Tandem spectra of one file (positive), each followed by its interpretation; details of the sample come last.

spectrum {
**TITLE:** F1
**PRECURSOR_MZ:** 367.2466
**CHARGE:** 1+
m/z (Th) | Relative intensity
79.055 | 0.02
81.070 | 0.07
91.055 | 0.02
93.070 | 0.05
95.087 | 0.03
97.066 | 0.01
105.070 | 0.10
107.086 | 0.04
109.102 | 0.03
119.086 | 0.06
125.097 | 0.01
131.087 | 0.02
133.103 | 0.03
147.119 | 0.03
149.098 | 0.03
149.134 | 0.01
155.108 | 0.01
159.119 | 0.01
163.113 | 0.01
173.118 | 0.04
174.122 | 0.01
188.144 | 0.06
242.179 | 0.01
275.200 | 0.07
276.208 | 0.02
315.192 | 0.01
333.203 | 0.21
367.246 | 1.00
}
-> Main product ions: 275.200 C18H27O2+, 173.118 C9H17O3+, 119.086 C9H11+, 105.070 C8H9+, 93.070 C7H9+, 81.070 C6H9+. The ion is C21H35O5+. (p = 0.98). Eluted at 4.5 min.

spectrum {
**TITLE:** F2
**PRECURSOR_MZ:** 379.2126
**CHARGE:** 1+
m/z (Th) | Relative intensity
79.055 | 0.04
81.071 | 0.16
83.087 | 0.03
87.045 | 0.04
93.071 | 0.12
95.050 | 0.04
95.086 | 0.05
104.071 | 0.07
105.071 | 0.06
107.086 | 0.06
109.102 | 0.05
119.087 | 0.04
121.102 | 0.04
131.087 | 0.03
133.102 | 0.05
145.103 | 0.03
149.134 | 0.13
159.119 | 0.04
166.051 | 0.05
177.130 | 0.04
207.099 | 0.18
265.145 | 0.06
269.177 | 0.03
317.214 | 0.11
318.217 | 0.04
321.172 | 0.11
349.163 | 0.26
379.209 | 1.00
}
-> C21H31O6+; most likely C21H30O6 as [M+H]+. No structure assigned. A better scan would help confirm this. (p = 0.78). Eluted at 4.5 min.
Structure candidates for C21H30O6 [M+H]+, most likely first: CCCCCCCCCC(=CC1=C(C)C(=O)C(OC)=C(OC)C1=O)C(=O)O (0.12); something else (0.88)

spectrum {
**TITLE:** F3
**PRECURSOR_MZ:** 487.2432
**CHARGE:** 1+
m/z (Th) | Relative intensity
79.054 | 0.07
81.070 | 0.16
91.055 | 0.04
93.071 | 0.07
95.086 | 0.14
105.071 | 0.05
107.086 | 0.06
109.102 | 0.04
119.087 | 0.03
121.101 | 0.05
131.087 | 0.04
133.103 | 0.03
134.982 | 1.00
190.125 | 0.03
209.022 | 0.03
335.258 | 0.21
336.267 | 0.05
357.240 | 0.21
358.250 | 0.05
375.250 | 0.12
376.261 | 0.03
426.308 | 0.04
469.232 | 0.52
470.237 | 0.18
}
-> Losses from the precursor: H2O to 469.232. Assigned ions: 469.232 C22H39NaO7P+, 375.250 C21H36NaO4+, 134.982 CH5NaO4P+, 95.086 C7H11+, 93.071 C7H9+, 81.070 C6H9+. Ion formula probably C22H41NaO8P+. (p = 0.59). Eluted at 4.5 min.

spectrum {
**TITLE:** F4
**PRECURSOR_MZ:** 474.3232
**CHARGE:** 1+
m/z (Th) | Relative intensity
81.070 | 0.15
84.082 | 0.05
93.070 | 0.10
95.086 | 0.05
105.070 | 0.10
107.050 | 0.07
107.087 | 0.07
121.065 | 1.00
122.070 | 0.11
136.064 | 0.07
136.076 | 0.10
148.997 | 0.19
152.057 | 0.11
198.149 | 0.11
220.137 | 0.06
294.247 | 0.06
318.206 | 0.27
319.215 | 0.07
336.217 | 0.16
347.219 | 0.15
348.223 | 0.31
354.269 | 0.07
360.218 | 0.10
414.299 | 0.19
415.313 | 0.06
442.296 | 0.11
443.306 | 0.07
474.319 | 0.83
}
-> Losses from the precursor: CH4O to 442.296. Assigned ions: 414.299 C26H40NO3+, 336.217 C19H30NO4+, 318.206 C19H28NO3+, 121.065 C8H9O+. Ion formula probably C28H44NO5+. (p = 0.81). Eluted at 4.5 min.

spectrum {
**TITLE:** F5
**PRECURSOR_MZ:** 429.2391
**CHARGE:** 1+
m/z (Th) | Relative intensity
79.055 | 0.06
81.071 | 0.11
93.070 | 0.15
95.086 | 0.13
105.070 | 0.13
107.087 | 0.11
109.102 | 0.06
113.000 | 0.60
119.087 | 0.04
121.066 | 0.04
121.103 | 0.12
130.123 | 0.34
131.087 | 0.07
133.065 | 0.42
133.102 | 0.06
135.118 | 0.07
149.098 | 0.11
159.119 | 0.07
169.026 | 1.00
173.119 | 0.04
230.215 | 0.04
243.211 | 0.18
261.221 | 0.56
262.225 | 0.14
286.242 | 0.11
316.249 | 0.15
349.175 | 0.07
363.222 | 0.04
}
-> Ion formula probably C27H34NaO3+. This ion alone may not settle the call. (p = 0.71). Eluted at 4.5 min.

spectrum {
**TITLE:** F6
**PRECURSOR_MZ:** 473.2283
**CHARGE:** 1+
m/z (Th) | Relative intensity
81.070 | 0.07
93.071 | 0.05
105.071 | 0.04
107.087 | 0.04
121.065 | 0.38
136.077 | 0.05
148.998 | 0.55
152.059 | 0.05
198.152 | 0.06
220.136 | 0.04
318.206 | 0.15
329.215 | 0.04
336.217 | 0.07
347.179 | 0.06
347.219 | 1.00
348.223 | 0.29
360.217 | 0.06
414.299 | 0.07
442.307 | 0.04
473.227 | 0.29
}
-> Ion formula probably C21H39NaO8P+. (p = 0.51). Eluted at 4.5 min.
Structure candidates for C21H39O8P [M+Na]+, most likely first: CCC=CCCCCCCCC(=O)OC(COC(=O)CCC)COP(=O)(O)OCC (0.10); something else (0.90)

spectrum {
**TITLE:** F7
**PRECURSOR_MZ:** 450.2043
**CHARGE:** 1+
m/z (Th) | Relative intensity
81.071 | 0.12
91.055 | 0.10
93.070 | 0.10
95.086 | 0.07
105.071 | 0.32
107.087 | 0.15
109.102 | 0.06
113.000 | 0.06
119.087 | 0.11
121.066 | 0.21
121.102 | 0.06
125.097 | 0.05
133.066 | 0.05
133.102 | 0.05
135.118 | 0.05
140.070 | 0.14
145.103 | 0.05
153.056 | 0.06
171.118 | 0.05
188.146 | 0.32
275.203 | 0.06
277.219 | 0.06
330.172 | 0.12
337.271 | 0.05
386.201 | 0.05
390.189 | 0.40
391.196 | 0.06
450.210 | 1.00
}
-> By mass alone: 107.087 C8H11+, 105.071 C8H9+, 81.071 C6H9+. Eluted at 4.5 min.

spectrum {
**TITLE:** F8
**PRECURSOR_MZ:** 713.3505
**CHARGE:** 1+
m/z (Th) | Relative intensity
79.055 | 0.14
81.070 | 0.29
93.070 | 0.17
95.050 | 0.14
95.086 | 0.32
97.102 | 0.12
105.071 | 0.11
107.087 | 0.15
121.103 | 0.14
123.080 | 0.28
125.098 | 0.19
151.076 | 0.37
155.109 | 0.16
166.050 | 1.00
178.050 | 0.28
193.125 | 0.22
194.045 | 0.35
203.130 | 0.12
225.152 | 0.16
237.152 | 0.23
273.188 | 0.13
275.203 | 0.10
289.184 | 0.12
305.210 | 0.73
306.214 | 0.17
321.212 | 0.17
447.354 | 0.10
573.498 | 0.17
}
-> By mass alone: 95.086 C7H11+, 93.070 C7H9+, 81.070 C6H9+. Eluted at 4.5 min.

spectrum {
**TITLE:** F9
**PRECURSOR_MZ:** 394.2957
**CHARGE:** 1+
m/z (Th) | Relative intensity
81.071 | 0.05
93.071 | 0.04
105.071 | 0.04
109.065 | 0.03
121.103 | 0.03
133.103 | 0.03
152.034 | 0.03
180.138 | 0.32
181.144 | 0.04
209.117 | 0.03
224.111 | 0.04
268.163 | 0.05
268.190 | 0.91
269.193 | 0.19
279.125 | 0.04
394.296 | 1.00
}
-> Ion formula probably C23H40NO4+. A better scan would help confirm this. (p = 0.80). Eluted at 4.5 min.

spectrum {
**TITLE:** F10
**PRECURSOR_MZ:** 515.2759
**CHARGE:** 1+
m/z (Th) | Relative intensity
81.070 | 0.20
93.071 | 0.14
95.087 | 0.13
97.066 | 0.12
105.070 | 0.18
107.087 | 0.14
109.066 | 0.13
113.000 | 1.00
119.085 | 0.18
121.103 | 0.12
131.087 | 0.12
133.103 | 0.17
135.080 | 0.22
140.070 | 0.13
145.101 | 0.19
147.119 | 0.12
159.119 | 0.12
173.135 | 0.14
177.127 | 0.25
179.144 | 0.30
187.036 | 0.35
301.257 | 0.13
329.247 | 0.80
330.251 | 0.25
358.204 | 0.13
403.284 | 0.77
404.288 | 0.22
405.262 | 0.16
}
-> By mass alone: 145.101 C11H13+, 105.070 C8H9+, 81.070 C6H9+. Eluted at 4.5 min.

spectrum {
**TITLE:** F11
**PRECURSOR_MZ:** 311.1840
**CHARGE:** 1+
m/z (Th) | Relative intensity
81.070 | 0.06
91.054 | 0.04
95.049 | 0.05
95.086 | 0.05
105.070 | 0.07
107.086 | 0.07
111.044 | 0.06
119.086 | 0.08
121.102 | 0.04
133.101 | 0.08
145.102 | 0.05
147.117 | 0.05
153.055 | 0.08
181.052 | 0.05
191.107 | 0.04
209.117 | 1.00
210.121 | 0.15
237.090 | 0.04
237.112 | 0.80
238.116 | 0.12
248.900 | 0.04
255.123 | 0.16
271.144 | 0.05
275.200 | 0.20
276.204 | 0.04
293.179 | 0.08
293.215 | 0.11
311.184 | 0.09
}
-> Losses from the precursor: C4H8 to 255.123. Peaks explained: 255.123 C13H19O5+, 237.112 C13H17O4+, 209.117 C12H17O3+, 133.101 C10H13+. C17H27O5+; most likely C17H26O5 as [M+H]+. No structure assigned. (p = 0.87). Eluted at 4.5 min.

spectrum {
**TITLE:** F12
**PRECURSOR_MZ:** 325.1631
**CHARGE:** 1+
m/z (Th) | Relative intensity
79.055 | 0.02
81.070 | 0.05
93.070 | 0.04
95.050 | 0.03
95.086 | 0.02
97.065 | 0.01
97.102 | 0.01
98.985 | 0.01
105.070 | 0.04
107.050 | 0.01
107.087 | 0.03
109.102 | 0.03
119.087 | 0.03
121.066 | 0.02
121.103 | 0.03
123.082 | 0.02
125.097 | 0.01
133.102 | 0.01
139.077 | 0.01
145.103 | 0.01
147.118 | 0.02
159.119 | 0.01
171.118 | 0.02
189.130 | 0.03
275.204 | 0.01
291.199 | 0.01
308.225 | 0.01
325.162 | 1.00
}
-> Ion formula probably C15H26NaO6+. This spectrum alone may not be enough to confirm it. (p = 0.69). Eluted at 4.6 min.

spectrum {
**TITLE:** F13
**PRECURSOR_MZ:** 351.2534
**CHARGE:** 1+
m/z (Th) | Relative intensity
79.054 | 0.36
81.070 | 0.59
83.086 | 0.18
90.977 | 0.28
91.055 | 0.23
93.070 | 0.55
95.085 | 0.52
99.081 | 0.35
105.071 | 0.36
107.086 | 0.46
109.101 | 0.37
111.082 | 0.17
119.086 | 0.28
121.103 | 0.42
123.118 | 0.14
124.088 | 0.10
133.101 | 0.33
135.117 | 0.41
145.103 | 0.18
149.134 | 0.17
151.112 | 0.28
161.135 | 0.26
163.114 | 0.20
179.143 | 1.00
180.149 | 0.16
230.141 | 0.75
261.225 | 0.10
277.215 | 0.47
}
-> By mass alone: 95.085 C7H11+, 93.070 C7H9+, 81.070 C6H9+. Eluted at 4.6 min.

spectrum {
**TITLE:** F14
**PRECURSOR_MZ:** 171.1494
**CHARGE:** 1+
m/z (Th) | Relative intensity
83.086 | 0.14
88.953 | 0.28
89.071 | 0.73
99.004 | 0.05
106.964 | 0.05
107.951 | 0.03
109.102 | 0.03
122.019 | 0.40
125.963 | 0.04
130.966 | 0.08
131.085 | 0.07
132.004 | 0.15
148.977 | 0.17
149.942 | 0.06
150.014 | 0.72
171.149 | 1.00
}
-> Ion formula probably C9H19N2O+. This spectrum alone may not be enough to confirm it. Eluted at 4.6 min.

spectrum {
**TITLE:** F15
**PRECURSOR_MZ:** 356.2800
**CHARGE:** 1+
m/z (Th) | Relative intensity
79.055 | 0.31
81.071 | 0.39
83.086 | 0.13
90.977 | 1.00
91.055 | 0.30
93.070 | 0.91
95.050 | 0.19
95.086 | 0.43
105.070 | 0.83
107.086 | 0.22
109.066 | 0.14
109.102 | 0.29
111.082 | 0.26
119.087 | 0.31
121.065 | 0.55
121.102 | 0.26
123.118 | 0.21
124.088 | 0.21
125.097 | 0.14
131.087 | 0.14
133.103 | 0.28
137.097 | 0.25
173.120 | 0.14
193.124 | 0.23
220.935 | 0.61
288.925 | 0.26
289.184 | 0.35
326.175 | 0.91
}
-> C20H38NO4+; most likely C20H34O4 as [M+NH4]+. No structure assigned. A better scan would help confirm this. (p = 0.70). Eluted at 4.6 min.

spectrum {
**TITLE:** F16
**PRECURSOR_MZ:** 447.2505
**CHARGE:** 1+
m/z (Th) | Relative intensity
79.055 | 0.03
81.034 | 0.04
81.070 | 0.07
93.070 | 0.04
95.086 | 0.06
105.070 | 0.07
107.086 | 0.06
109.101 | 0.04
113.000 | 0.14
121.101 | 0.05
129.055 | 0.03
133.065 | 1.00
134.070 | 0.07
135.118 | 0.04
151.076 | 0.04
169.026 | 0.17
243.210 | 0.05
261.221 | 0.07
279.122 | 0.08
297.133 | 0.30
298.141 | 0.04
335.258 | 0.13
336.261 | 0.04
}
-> Fragments: 169.026 C4H10O5P+, 133.065 C9H9O+. Ion formula probably C22H40O7P+. (p = 0.54). Eluted at 4.6 min.
Structure candidates for C22H39O7P [M+H]+, most likely first: CCC=CCC=CCC=CCCCCCCCC(=O)OCC(O)COP(=O)(O)OC (in silico) (0.17); something else (0.83)

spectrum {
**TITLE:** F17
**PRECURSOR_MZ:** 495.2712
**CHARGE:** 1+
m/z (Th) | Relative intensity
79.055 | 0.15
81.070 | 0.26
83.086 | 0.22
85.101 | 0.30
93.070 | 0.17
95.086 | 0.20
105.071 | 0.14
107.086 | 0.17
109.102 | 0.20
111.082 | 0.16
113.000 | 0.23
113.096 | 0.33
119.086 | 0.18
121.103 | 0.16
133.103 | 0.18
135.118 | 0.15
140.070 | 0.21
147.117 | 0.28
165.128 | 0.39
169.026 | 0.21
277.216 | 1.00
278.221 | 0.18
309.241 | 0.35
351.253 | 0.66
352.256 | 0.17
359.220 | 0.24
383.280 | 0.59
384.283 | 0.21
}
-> By mass alone: 147.117 C11H15+, 85.101 C6H13+, 81.070 C6H9+. Eluted at 4.6 min.

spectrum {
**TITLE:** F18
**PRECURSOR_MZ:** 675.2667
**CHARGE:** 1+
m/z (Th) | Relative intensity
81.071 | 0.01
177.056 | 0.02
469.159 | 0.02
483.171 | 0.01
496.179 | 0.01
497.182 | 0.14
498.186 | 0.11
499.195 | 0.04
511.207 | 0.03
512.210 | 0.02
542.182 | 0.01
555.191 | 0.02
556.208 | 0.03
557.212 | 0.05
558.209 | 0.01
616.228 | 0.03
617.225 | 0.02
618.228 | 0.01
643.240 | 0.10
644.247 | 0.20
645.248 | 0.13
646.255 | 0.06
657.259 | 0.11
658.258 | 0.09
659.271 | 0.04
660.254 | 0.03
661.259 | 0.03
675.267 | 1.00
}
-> Losses from the precursor: H2O to 657.259, CH4O to 643.240. By mass alone: 81.071 C6H9+. Formula candidates: C35H39N4O10+, score 0.21. Eluted at 4.6 min.

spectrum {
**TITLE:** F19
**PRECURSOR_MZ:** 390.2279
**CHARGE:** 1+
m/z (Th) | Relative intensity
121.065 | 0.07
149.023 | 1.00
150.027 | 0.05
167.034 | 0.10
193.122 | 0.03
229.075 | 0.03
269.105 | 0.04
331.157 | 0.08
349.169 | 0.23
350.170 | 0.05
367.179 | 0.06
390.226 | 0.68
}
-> Ion formula probably C20H33NNaO5+. This ion alone may not settle the call. (p = 0.55). Eluted at 4.6 min.

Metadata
Organism or sample type: Zea mays with Bacillus subtilis
Mass spectrometer: Q-Exactive
Preparation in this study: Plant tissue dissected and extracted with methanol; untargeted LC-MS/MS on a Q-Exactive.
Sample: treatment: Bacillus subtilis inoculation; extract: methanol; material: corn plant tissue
Dataset: Corn-Bacillus Interaction V
